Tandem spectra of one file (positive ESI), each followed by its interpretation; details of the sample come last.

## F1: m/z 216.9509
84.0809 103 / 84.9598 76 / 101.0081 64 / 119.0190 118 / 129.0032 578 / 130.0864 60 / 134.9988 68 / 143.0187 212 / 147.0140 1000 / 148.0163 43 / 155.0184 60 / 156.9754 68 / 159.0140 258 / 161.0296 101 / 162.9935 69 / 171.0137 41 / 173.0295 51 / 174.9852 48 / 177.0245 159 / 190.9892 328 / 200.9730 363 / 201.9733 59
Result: Unknown. Eluted at 15 s.

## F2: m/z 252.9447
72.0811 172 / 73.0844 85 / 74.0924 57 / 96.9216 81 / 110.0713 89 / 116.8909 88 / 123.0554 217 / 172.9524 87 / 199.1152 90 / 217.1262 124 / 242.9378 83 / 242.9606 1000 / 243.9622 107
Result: Likely inorganic or metal-containing ion. Eluted at 15 s.

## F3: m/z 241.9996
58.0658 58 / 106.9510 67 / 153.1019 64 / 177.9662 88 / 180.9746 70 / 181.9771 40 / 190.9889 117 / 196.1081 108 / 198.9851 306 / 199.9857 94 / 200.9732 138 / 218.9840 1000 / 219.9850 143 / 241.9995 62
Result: Likely inorganic or metal-containing ion. Eluted at 15 s.

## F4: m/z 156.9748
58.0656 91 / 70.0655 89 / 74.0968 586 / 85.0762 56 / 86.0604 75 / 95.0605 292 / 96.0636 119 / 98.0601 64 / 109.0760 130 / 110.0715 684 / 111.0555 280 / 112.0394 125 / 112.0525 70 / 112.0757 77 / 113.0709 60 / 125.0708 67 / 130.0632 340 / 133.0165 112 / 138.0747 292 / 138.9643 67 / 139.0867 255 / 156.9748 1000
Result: Unknown. Eluted at 16 s.

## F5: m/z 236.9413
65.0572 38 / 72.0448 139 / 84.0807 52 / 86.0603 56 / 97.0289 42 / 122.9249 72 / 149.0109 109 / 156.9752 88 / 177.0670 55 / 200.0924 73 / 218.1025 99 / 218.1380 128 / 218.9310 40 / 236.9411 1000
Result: Likely inorganic or metal-containing ion. This scan alone may not settle the call. Eluted at 16 s.

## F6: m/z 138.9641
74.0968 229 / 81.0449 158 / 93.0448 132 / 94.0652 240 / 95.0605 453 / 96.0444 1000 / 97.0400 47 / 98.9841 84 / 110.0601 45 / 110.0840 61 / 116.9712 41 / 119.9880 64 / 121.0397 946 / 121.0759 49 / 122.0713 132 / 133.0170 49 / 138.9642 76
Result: Unknown. Eluted at 16 s.

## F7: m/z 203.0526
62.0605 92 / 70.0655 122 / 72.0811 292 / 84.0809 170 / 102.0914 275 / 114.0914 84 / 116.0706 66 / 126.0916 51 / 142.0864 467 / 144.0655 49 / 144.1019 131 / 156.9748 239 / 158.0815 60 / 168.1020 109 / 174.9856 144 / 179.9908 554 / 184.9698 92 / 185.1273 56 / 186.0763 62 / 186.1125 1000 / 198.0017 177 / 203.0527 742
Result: No annotation. Eluted at 17 s.

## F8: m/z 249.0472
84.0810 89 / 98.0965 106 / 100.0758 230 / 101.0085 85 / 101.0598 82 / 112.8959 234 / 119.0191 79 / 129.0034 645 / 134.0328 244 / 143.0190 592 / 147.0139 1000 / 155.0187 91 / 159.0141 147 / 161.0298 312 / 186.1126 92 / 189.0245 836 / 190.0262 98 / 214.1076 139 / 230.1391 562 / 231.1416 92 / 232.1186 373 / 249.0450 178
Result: Fragments with one fitting formula: 101.0598 C5H9O2+. Eluted at 17 s.

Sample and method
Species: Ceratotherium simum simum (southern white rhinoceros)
Mass spectrometer: Q Exactive
Latitude and longitude as deposited: 32.88 N, 117.23 W
Material: feces
Sex: female
Health: healthy
Setting: zoo
Method: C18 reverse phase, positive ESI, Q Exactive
Extract: methanol-water (1:1)
Title: SD Zoo - Rhino fecal samples 2019
